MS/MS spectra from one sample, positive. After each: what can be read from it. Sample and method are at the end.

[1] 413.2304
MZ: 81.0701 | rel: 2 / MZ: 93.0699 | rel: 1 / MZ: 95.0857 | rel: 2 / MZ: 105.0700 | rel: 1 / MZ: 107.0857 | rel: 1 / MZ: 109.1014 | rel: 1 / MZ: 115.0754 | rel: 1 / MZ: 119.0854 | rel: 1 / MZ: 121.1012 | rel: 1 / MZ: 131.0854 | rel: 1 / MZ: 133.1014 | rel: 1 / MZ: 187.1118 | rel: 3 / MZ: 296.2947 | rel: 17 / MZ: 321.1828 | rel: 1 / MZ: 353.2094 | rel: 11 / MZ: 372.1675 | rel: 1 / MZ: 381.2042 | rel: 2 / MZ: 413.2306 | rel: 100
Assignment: Likely formula C23H34O5 ([M+Na]+, ion C23H34NaO5+). Confidence 0.99. RT 10.2 min.
Annotated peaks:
81.0701: C6H9+
93.0699: C7H9+
95.0857: C7H11+
105.0700: C8H9+
107.0857: C8H11+
109.1014: C8H13+
115.0754: C6H11O2+
119.0854: C9H11+
121.1012: C9H13+
131.0854: C10H11+
133.1014: C10H13+
187.1118: C13H15O+
321.1828: C20H26NaO2+
353.2094: C21H30NaO3+
381.2042: C22H30NaO4+
413.2306: precursor

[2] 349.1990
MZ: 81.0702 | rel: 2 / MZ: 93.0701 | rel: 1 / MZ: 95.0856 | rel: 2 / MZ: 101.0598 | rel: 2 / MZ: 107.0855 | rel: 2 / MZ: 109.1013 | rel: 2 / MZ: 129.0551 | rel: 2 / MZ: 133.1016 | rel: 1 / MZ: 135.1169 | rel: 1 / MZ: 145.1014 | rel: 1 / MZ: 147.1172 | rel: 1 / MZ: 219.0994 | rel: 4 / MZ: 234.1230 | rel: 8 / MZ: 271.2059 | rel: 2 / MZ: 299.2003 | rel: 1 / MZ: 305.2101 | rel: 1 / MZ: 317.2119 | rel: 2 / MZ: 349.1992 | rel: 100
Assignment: Best ion formula, uncertain: C18H30NaO5+. Confidence 0.59. RT 10.3 min.
Annotated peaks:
81.0702: C6H9+
93.0701: C7H9+
95.0856: C7H11+
101.0598: C5H9O2+
107.0855: C8H11+
109.1013: C8H13+
129.0551: C6H9O3+
133.1016: C10H13+
135.1169: C10H15+
145.1014: C11H13+
147.1172: C11H15+
219.0994: C11H16NaO3+
305.2101: C17H30NaO3+
349.1992: precursor

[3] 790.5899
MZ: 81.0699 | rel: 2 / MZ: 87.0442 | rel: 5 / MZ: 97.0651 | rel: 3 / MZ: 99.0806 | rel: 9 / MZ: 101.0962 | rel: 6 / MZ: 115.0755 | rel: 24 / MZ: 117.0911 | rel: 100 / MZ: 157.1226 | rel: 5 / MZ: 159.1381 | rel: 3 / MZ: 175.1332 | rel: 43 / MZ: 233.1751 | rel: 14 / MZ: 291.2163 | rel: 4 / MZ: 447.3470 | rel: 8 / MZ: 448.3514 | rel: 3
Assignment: Likely CC(O)COC(C)COC(C)COC(C)COC(C)COC(C)COC(C)COC(C)COC(C)COC(C)COC(C)COC(C)COC(C)CO (C39H80O14, [M+NH4]+). Class: Organooxygen compounds. Confidence 0.76. RT 10.1 min.
Annotated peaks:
87.0442: C4H7O2+
99.0806: C6H11O+
101.0962: C6H13O+
115.0755: C6H11O2+
117.0911: C6H13O2+
157.1226: C9H17O2+
175.1332: C9H19O3+
233.1751: C12H25O4+
Candidates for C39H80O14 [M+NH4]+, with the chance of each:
0.76 CC(O)COC(C)COC(C)COC(C)COC(C)COC(C)COC(C)COC(C)COC(C)COC(C)COC(C)COC(C)COC(C)CO
0.24 other

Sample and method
Source given for the study: environmental samples
Mass spectrometer: Q Exactive
Material: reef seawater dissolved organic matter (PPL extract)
Setting: coral reef, Moorea
Extract: solid-phase extraction (PPL)
Title: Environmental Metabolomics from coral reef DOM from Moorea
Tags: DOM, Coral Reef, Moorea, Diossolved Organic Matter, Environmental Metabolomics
